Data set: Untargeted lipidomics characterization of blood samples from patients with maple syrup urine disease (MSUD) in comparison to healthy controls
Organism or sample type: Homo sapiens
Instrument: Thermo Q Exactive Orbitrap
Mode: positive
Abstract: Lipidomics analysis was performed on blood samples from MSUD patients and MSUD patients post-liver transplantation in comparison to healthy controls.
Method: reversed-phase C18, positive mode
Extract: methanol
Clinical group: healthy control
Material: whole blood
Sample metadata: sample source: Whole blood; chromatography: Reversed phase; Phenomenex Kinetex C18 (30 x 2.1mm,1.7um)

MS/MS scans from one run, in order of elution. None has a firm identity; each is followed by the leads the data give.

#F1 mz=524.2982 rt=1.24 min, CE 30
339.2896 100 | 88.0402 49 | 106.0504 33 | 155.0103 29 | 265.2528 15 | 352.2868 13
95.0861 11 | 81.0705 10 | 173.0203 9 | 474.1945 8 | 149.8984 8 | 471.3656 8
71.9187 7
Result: Ion formula C24H47NO9P+; adduct and structure open. A better scan would help confirm this.

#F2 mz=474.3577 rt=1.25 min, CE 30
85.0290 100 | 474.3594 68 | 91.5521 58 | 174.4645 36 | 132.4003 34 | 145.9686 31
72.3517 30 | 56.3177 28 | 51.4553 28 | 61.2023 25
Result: Tentative composition C29H48NO4+. A better scan would help confirm this. Much of the strong signal is not assigned to this ion.

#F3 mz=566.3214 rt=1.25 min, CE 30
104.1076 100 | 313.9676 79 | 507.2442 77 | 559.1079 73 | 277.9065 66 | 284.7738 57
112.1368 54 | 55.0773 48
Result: Ion formula C28H50NNaO7P+; adduct and structure open. A better scan would help confirm this. Much of the strong signal is not assigned to this ion.

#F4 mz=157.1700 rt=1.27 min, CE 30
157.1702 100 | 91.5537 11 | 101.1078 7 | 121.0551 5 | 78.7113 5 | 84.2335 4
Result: Tentative composition C9H21N2+. A better scan would help confirm this.

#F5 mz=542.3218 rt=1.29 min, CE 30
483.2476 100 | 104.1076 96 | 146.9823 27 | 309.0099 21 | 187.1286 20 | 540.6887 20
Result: Ion formula C26H50NNaO7P+; adduct and structure open. Another ion of the same compound would help confirm this.

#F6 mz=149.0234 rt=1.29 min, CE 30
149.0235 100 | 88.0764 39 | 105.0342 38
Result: Tentative composition C8H5O3+. A better scan would help confirm this.

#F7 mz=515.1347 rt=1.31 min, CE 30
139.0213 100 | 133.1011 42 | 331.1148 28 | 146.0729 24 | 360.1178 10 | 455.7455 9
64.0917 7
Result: [M+H]+ of C30H26O4S2; best candidate, uncertain: Cc1ccc(S(=O)(=O)C(C)(C)C(=O)c2ccc(Sc3ccc(C(=O)c4ccccc4)cc3)cc2)cc1.
Peak formulas, by exact mass: 360.1178 C26H16O2+•; 331.1148 C25H15O+; 146.0729 C10H10O+•; 139.0213 C7H7OS+; 133.1011 C10H13+
Candidates for C30H26O4S2 [M+H]+, with the chance of each: 68% Cc1ccc(S(=O)(=O)C(C)(C)C(=O)c2ccc(Sc3ccc(C(=O)c4ccccc4)cc3)cc2)cc1; 3% Cc1ccc(S(=O)(=O)C(c2ccc(Sc3ccc(C(=O)c4ccccc4)cc3)cc2)C(C)C=O)cc1; 29% other

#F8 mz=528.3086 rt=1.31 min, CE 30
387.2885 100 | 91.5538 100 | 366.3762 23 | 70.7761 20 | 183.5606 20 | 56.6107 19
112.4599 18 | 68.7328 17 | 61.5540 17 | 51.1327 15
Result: Ion formula C27H47NO7P+; adduct and structure open. A better scan would help confirm this. Much of the strong signal is not assigned to this ion.
